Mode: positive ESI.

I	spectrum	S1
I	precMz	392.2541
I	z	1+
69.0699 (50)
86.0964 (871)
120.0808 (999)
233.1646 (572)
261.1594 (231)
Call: [M+H]+ of C21H33N3O4; a weak lead is Phe-Leu-Ile, CCC(C)C(NC(=O)C(CC(C)C)NC(=O)C(N)Cc1ccccc1)C(=O)O or something close to it. Class: Polypeptides. Eluted at 4.6 min.
Peak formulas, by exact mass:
  69.0699 C5H9+
  86.0964 C5H12N+
  120.0808 C8H10N+
  233.1646 C14H21N2O+
  261.1594 C15H21N2O2+

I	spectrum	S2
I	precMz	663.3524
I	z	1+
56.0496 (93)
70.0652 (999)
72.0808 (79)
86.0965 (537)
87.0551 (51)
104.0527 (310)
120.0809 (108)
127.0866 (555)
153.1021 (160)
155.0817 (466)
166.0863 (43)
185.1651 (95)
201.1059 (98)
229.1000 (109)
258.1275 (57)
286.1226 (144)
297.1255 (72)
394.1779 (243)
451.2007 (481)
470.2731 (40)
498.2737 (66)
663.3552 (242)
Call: Fragments with one fitting formula: 155.0817 C7H11N2O2+, 153.1021 C8H13N2O+, 127.0866 C6H11N2O+, 120.0809 C8H10N+, 87.0551 C3H7N2O+, 86.0965 C5H12N+, 72.0808 C4H10N+, 70.0652 C4H8N+, 56.0496 C3H6N+. Commonly read as 86.0965 (leucine or isoleucine immonium), 70.0652 (proline immonium), though other structures fit. Formula: undetermined. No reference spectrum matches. Eluted at 4.6 min.

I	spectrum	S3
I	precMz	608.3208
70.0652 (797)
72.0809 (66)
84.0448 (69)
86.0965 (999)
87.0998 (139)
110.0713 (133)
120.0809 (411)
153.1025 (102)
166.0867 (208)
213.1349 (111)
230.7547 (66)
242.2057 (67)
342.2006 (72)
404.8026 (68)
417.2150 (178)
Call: Fragments with one fitting formula: 166.0867 C9H12NO2+, 153.1025 C8H13N2O+, 120.0809 C8H10N+, 110.0713 C5H8N3+, 86.0965 C5H12N+, 84.0448 C4H6NO+, 72.0809 C4H10N+, 70.0652 C4H8N+. Commonly read as 120.0809 (phenylalanine immonium), 86.0965 (leucine or isoleucine immonium), 70.0652 (proline immonium), though other structures fit. Formula: undetermined. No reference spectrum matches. Eluted at 4.6 min.

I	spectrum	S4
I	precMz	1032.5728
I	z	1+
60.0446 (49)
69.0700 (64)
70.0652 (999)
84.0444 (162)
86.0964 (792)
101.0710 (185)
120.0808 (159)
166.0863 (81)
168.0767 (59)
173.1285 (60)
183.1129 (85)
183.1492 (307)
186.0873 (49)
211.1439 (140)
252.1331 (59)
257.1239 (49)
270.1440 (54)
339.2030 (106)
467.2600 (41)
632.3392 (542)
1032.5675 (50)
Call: Fragments with one fitting formula: 173.1285 C8H17N2O2+, 168.0767 C7H10N3O2+, 166.0863 C9H12NO2+, 120.0808 C8H10N+, 101.0710 C4H9N2O+, 86.0964 C5H12N+, 84.0444 C4H6NO+, 70.0652 C4H8N+, 69.0700 C5H9+. Commonly read as 120.0808 (phenylalanine immonium), 86.0964 (leucine or isoleucine immonium), 84.0444 (glutamate or glutamine fragment), though other structures fit. Formula: undetermined. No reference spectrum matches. Eluted at 4.6 min.

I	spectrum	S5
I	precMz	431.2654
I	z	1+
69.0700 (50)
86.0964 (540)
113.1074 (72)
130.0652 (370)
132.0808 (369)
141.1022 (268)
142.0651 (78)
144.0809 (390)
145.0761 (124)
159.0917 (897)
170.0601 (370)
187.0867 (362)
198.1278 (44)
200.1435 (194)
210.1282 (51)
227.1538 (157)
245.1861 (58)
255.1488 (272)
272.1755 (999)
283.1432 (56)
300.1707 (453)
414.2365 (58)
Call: [M+H]+ of C23H34N4O4; a weak lead is CCC(C)C(NC(=O)C(N)Cc1c[nH]c2ccccc12)C(=O)NC(CC(C)C)C(=O)O or something close to it. Eluted at 4.7 min.
Ranked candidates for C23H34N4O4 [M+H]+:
  CCC(C)C(NC(=O)C(N)Cc1c[nH]c2ccccc12)C(=O)NC(CC(C)C)C(=O)O: 0.13
  CCC(C)C(NC(=O)C(CC(C)C)NC(=O)C(N)Cc1c[nH]c2ccccc12)C(=O)O: 0.11
  CCC(C)C(NC(=O)C(NC(=O)C(N)Cc1c[nH]c2ccccc12)C(C)CC)C(=O)O: 0.09
  CC(C)CC(NC(=O)C(CC(C)C)NC(=O)C(N)Cc1c[nH]c2ccccc12)C(=O)O: 0.09
  something else: 0.58
Peak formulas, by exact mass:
  69.0700 C5H9+
  86.0964 C5H12N+
  113.1074 C6H13N2+
  130.0652 C9H8N+
  132.0808 C9H10N+
  141.1022 C7H13N2O+
  142.0651 C10H8N+
  144.0809 C10H10N+
  145.0761 C9H9N2+
  159.0917 C10H11N2+
  170.0601 C11H8NO+
  187.0867 C11H11N2O+
  198.1278 C14H16N+
  200.1435 C14H18N+
  210.1282 C15H16N+
  227.1538 C15H19N2+
  245.1861 C12H25N2O3+
  255.1488 C16H19N2O+
  272.1755 C16H22N3O+
  283.1432 C17H19N2O2+
  300.1707 C17H22N3O2+

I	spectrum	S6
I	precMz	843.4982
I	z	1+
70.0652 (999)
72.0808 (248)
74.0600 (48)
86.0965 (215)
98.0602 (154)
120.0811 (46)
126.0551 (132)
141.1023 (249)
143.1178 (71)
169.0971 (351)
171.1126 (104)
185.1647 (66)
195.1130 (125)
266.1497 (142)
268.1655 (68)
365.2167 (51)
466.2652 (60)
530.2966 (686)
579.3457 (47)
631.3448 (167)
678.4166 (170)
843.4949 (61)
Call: Tentative composition C42H67N8O10+. Eluted at 4.7 min.
Peak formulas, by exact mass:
  70.0652 C4H8N+
  72.0808 C4H10N+
  74.0600 C3H8NO+
  86.0965 C5H12N+
  98.0602 C5H8NO+
  120.0811 C8H10N+
  126.0551 C6H8NO2+
  141.1023 C7H13N2O+
  143.1178 C7H15N2O+
  169.0971 C8H13N2O2+
  171.1126 C8H15N2O2+
  185.1647 C10H21N2O+
  195.1130 C10H15N2O2+
  266.1497 C13H20N3O3+
  268.1655 C13H22N3O3+
  365.2167 C17H33O8+
  631.3448 C31H47N6O8+
  678.4166 C33H56N7O8+
  843.4949 precursor

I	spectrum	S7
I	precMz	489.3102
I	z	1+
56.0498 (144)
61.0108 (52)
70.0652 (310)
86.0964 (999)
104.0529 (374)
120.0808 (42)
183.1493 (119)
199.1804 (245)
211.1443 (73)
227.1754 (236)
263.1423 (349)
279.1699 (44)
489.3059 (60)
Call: Tentative composition C23H45N4O5S+. Eluted at 4.7 min.
Peak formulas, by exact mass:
  56.0498 C3H6N+
  61.0108 C2H5S+
  70.0652 C4H8N+
  86.0964 C5H12N+
  104.0529 C4H10NS+
  120.0808 C8H10N+
  183.1493 C10H19N2O+
  199.1804 C11H23N2O+
  211.1443 C11H19N2O2+
  227.1754 C12H23N2O2+
  279.1699 C15H23N2O3+
  489.3059 precursor

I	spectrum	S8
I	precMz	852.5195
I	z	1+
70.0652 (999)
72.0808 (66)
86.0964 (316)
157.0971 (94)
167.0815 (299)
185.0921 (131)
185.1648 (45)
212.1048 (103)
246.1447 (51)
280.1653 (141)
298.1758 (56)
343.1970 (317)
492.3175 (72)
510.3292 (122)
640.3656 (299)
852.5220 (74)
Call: Fragments with one fitting formula: 167.0815 C8H11N2O2+, 157.0971 C7H13N2O2+, 86.0964 C5H12N+, 72.0808 C4H10N+, 70.0652 C4H8N+. Commonly read as 86.0964 (leucine or isoleucine immonium), 70.0652 (proline immonium), though other structures fit. Formula: undetermined. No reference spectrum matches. Eluted at 4.7 min.

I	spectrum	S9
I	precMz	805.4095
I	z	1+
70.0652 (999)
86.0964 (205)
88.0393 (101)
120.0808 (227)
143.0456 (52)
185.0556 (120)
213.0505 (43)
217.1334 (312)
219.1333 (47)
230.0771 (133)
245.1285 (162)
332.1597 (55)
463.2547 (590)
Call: Tentative composition C37H57N8O12+. Eluted at 4.7 min.
Peak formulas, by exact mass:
  70.0652 C4H8N+
  86.0964 C5H12N+
  88.0393 C3H6NO2+
  120.0808 C8H10N+
  143.0456 C5H7N2O3+
  185.0556 C7H9N2O4+
  213.0505 C8H9N2O5+
  217.1334 C13H17N2O+
  219.1333 C9H19N2O4+
  230.0771 C8H12N3O5+
  245.1285 C14H17N2O2+
  332.1597 C17H22N3O4+

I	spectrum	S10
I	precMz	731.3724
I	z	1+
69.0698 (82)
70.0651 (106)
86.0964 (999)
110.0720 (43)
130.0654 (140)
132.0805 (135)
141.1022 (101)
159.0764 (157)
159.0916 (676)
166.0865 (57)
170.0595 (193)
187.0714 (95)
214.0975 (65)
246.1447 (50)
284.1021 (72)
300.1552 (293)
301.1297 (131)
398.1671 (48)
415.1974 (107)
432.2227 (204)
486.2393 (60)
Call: Tentative composition C34H51N8O10+. Eluted at 4.7 min.
Peak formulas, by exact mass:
  69.0698 C5H9+
  70.0651 C4H8N+
  86.0964 C5H12N+
  110.0720 C5H8N3+
  130.0654 C9H8N+
  132.0805 C9H10N+
  141.1022 C7H13N2O+
  159.0764 C6H11N2O3+
  159.0916 C10H11N2+
  166.0865 C9H12NO2+
  170.0595 C11H8NO+
  187.0714 C7H11N2O4+
  214.0975 C12H12N3O+
  246.1447 C10H20N3O4+
  284.1021 C15H14N3O3+
  300.1552 C13H22N3O5+
  301.1297 C15H17N4O3+
  398.1671 C16H24N5O7+
  432.2227 C20H34NO9+

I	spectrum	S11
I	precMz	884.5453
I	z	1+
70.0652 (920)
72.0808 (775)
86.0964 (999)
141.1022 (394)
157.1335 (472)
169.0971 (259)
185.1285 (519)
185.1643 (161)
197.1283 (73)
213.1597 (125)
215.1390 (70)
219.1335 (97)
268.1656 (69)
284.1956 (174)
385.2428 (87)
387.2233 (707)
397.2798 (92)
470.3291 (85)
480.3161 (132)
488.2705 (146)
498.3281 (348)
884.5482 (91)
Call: Tentative composition C41H74N9O12+. Another ion of the same compound would help confirm this. Eluted at 4.7 min.
Peak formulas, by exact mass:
  70.0652 C4H8N+
  72.0808 C4H10N+
  86.0964 C5H12N+
  141.1022 C7H13N2O+
  157.1335 C8H17N2O+
  169.0971 C8H13N2O2+
  185.1285 C9H17N2O2+
  185.1643 C10H21N2O+
  197.1283 C10H17N2O2+
  213.1597 C11H21N2O2+
  215.1390 C10H19N2O3+
  219.1335 C9H19N2O4+
  268.1656 C13H22N3O3+
  284.1956 C12H24N6O2+•
  385.2428 C17H37O9+
  480.3161 C23H46NO9+
  884.5482 precursor

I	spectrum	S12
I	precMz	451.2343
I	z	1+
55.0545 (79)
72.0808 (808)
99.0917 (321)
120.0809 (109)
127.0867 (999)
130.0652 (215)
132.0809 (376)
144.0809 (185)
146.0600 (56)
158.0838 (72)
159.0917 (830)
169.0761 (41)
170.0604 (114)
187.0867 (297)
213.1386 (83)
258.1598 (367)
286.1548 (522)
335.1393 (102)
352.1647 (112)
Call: [M+H]+ of C25H30N4O4; a weak lead is CC(C)C(N)C(=O)NC(Cc1c[nH]c2ccccc12)C(=O)NC(Cc1ccccc1)C(=O)O or something close to it. Eluted at 4.6 min.
Ranked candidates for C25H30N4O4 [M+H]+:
  CC(C)C(N)C(=O)NC(Cc1c[nH]c2ccccc12)C(=O)NC(Cc1ccccc1)C(=O)O: 0.67
  something else: 0.33
Peak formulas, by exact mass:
  55.0545 C4H7+
  72.0808 C4H10N+
  99.0917 C5H11N2+
  120.0809 C8H10N+
  127.0867 C6H11N2O+
  130.0652 C9H8N+
  132.0809 C9H10N+
  144.0809 C10H10N+
  146.0600 C9H8NO+
  159.0917 C10H11N2+
  169.0761 C11H9N2+
  170.0604 C11H8NO+
  187.0867 C11H11N2O+
  213.1386 C14H17N2+
  258.1598 C15H20N3O+
  286.1548 C16H20N3O2+
  335.1393 C20H19N2O3+
  352.1647 C20H22N3O3+ (C5H9NO lost)

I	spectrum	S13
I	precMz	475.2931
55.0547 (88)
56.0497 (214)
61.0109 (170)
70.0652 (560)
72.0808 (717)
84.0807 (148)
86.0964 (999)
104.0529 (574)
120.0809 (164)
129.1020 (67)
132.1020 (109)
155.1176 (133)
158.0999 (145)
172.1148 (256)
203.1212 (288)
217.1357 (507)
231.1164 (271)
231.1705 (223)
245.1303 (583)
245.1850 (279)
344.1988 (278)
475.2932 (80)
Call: Fragments with one fitting formula: 155.1176 C8H15N2O+, 132.1020 C6H14NO2+, 129.1020 C6H13N2O+, 120.0809 C8H10N+, 86.0964 C5H12N+, 84.0807 C5H10N+, 72.0808 C4H10N+, 70.0652 C4H8N+, 56.0497 C3H6N+, 55.0547 C4H7+. Commonly read as 120.0809 (phenylalanine immonium), 86.0964 (leucine or isoleucine immonium), 70.0652 (proline immonium), though other structures fit. Formula: undetermined. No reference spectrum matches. Eluted at 4.6 min.

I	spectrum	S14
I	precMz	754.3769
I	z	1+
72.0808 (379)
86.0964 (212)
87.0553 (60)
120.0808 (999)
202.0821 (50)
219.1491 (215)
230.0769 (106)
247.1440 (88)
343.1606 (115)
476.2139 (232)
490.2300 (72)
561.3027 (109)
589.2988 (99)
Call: C37H52N7O10+; most likely C37H51N7O10 as [M+H]+. No structure assigned. Eluted at 4.6 min.
Peak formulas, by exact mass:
  72.0808 C4H10N+
  86.0964 C5H12N+
  87.0553 C3H7N2O+
  120.0808 C8H10N+
  202.0821 C7H12N3O4+
  219.1491 C13H19N2O+
  230.0769 C8H12N3O5+
  247.1440 C14H19N2O2+
  476.2139 C22H30N5O7+
  490.2300 C23H32N5O7+
  561.3027 C27H41N6O7+

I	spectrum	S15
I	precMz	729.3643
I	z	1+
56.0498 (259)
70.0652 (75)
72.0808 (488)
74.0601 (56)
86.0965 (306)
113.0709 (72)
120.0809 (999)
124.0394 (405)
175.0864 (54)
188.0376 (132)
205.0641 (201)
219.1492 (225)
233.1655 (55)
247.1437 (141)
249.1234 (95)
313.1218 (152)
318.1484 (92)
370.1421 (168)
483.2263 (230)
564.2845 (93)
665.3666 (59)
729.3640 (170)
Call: Tentative composition C36H53N6O8S+. Eluted at 4.6 min.
Peak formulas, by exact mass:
  56.0498 C3H6N+
  70.0652 C4H8N+
  72.0808 C4H10N+
  74.0601 C3H8NO+
  86.0965 C5H12N+
  113.0709 C5H9N2O+
  120.0809 C8H10N+
  124.0394 C6H6NO2+
  175.0864 C10H11N2O+
  188.0376 C7H10NO3S+
  219.1492 C13H19N2O+
  233.1655 C14H21N2O+
  247.1437 C14H19N2O2+
  249.1234 C13H17N2O3+
  483.2263 C22H35N4O6S+
  665.3666 C35H49N6O7+ (CH4OS lost)
  729.3640 precursor

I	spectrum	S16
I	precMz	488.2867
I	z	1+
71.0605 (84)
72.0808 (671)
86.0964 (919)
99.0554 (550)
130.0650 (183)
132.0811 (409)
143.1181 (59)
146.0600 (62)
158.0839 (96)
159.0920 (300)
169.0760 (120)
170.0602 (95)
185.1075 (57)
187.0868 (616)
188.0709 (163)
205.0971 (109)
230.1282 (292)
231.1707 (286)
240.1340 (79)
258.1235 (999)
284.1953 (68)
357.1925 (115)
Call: C25H38N5O5+; most likely C25H37N5O5 as [M+H]+. No structure assigned. Eluted at 4.6 min.
Peak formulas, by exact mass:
  71.0605 C3H7N2+
  72.0808 C4H10N+
  86.0964 C5H12N+
  99.0554 C4H7N2O+
  130.0650 C9H8N+
  132.0811 C9H10N+
  143.1181 C7H15N2O+
  146.0600 C9H8NO+
  159.0920 C10H11N2+
  169.0760 C11H9N2+
  170.0602 C11H8NO+
  185.1075 C12H13N2+
  187.0868 C11H11N2O+
  188.0709 C11H10NO2+
  205.0971 C11H13N2O2+
  230.1282 C13H16N3O+
  231.1707 C11H23N2O3+
  240.1340 C11H18N3O3+
  258.1235 C14H16N3O2+
  357.1925 C19H25N4O3+

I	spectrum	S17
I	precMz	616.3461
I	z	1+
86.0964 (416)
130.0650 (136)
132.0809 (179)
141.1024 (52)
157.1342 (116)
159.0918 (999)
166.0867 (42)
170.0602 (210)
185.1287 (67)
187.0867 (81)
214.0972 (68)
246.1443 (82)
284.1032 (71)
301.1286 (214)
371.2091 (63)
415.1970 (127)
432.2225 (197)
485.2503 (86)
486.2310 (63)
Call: C30H46N7O7+; most likely C30H45N7O7 as [M+H]+. No structure assigned. Eluted at 4.7 min.
Ranked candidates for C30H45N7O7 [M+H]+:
  CCC(C)C(NC(=O)C(C)N)C(=O)NC(Cc1c[nH]c2ccccc12)C(=O)NC(CC(N)=O)C(=O)NC(CC(C)C)C(=O)O (in silico): 0.10
  something else: 0.90
Peak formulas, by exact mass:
  86.0964 C5H12N+
  130.0650 C9H8N+
  132.0809 C9H10N+
  141.1024 C7H13N2O+
  157.1342 C8H17N2O+
  159.0918 C10H11N2+
  166.0867 C9H12NO2+
  170.0602 C11H8NO+
  185.1287 C9H17N2O2+
  187.0867 C11H11N2O+
  214.0972 C12H12N3O+
  246.1443 C10H20N3O4+
  284.1032 C15H14N3O3+
  415.1970 C21H27N4O5+
  485.2503 C24H33N6O5+

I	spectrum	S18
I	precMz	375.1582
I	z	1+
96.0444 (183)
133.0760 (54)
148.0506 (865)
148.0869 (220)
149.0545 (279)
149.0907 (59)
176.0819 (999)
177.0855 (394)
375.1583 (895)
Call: Fragments with one fitting formula: 148.0869 C8H10N3+, 133.0760 C8H9N2+, 96.0444 C5H6NO+. Formula: undetermined. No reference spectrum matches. Eluted at 4.6 min.

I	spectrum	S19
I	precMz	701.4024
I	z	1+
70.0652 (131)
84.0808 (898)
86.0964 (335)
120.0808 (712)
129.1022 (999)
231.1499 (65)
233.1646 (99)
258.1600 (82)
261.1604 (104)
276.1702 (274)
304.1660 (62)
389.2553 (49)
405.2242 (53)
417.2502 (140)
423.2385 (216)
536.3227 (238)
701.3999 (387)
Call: C39H53N6O6+; most likely C39H52N6O6 as [M+H]+. No structure assigned. Eluted at 4.7 min.
Ranked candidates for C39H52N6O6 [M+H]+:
  CC(C)CC(NC(=O)C(Cc1ccccc1)NC(=O)C(Cc1ccccc1)NC(=O)C(N)Cc1ccccc1)C(=O)NC(CCCCN)C(=O)O: 0.15
  something else: 0.85
Peak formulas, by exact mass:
  70.0652 C4H8N+
  84.0808 C5H10N+
  86.0964 C5H12N+
  120.0808 C8H10N+
  129.1022 C6H13N2O+
  231.1499 C14H19N2O+
  233.1646 C14H21N2O+
  258.1600 C15H20N3O+
  261.1604 C15H21N2O2+
  276.1702 C15H22N3O2+
  304.1660 C16H22N3O3+
  389.2553 C21H33N4O3+
  405.2242 C19H29N6O4+
  417.2502 C22H33N4O4+
  423.2385 C24H31N4O3+
  536.3227 C30H42N5O4+
  701.3999 precursor

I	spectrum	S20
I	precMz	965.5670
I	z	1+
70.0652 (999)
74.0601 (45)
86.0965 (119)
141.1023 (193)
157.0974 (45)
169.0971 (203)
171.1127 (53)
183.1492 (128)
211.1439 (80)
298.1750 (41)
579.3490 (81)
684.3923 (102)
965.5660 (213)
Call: Fragments with one fitting formula: 171.1127 C8H15N2O2+, 169.0971 C8H13N2O2+, 141.1023 C7H13N2O+, 86.0965 C5H12N+, 70.0652 C4H8N+. Commonly read as 70.0652 (proline immonium), though other structures fit. Formula: undetermined. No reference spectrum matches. Eluted at 4.7 min.

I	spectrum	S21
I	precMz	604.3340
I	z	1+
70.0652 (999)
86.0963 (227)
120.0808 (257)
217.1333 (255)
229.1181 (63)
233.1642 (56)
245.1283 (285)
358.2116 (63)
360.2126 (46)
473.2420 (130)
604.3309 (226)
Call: [M+H]+ of C30H45N5O8; a weak lead is CC(C)CC(N)C(=O)N1CCCC1C(=O)NC(CC(=O)O)C(=O)NC(CC(C)C)C(=O)NC(Cc1ccccc1)C(=O)O or something close to it. Eluted at 4.7 min.
Peak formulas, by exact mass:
  70.0652 C4H8N+
  86.0963 C5H12N+
  120.0808 C8H10N+
  217.1333 C13H17N2O+
  229.1181 C10H17N2O4+
  233.1642 C14H21N2O+
  245.1283 C14H17N2O2+
  358.2116 C20H28N3O3+
  360.2126 C16H30N3O6+
  604.3309 precursor

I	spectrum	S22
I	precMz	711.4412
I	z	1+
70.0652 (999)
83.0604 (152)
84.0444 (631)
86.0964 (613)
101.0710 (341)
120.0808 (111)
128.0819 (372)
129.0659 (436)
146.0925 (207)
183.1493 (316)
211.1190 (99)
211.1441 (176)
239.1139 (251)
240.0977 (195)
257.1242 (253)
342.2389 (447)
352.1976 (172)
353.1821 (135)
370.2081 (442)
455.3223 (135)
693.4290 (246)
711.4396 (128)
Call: Tentative composition C33H59N8O9+. Eluted at 4.6 min.
Peak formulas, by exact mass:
  70.0652 C4H8N+
  83.0604 C4H7N2+
  84.0444 C4H6NO+
  86.0964 C5H12N+
  101.0710 C4H9N2O+
  120.0808 C8H10N+
  128.0819 C5H10N3O+
  129.0659 C5H9N2O2+
  146.0925 C5H12N3O2+
  183.1493 C10H19N2O+
  211.1190 C9H15N4O2+
  211.1441 C11H19N2O2+
  239.1139 C10H15N4O3+
  240.0977 C10H14N3O4+
  257.1242 C10H17N4O4+
  342.2389 C17H32N3O4+
  353.1821 C16H25N4O5+
  693.4290 C33H57N8O8+ (H2O lost)
  711.4396 precursor

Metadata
Organism or sample type: Homo sapiens
Mass spectrometer: Q Exactive
Sample metadata: clinical group: cystic fibrosis; treatment: after Trikafta
Data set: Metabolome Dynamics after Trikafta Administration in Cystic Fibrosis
